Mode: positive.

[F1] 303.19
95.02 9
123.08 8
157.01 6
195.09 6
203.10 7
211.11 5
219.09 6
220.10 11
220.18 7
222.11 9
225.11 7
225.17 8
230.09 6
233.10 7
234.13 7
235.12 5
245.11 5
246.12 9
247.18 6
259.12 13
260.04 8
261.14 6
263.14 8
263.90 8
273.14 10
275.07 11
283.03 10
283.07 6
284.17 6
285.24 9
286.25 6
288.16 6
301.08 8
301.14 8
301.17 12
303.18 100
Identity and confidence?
Ion formula probably C21H23N2+. Elutes at 3.2 min.

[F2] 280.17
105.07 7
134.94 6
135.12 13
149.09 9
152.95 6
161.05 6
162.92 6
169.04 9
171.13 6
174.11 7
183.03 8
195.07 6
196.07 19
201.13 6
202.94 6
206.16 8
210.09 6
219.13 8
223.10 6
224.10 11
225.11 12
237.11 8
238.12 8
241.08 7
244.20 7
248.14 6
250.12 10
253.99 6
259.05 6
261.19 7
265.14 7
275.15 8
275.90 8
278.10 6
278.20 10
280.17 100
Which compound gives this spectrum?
Ion formula probably C19H22NO+. Elutes at 3.6 min.

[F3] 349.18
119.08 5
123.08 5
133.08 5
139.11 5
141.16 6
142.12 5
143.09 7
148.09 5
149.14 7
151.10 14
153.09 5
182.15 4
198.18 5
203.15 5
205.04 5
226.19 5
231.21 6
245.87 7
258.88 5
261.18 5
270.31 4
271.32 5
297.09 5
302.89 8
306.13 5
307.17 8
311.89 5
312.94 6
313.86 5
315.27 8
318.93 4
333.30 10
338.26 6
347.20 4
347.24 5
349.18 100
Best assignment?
Ion formula probably C18H25N2O5+. The call may need more than this one scan. Elutes at 7.1 min.

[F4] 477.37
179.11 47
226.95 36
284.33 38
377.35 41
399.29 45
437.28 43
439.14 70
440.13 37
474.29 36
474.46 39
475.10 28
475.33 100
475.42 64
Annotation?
Ion formula probably C28H54KO3+. This ion alone may not settle the call. Elutes at 10.6 min.

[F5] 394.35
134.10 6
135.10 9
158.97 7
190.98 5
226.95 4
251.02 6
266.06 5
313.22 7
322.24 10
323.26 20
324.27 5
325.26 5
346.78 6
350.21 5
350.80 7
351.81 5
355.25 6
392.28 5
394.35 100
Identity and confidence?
The ion is C28H44N+. This scan alone may not settle the call. Elutes at 11.3 min.

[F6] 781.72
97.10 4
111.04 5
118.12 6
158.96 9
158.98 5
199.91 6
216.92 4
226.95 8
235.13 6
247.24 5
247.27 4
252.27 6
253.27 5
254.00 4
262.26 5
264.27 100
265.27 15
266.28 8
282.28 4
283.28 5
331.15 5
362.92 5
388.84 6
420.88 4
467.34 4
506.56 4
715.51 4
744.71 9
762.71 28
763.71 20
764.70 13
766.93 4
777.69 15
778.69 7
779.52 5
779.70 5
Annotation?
A weak lead: Cer 52:6;O2, C52H93NO3, [M+H]+. What was isolated is the M+1 isotope of that ion. Confidence 0.67. Elutes at 11.9 min.

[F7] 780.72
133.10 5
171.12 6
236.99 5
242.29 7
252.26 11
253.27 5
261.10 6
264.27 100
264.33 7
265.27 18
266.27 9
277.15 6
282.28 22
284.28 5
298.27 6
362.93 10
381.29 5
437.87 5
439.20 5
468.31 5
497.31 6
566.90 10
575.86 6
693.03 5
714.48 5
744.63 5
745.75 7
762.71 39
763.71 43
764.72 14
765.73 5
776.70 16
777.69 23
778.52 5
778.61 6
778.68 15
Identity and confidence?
Probably Cer 52:6;O2, C52H93NO3, as [M+H]+. Confidence 0.75. Elutes at 12.0 min.

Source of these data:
Species: Cyanobacteria
Instrument: maXis
Preparation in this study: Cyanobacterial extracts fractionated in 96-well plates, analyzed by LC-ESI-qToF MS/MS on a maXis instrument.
Method: LC-ESI-qToF MS/MS, maXis
Project: Cyanobacteria
Repository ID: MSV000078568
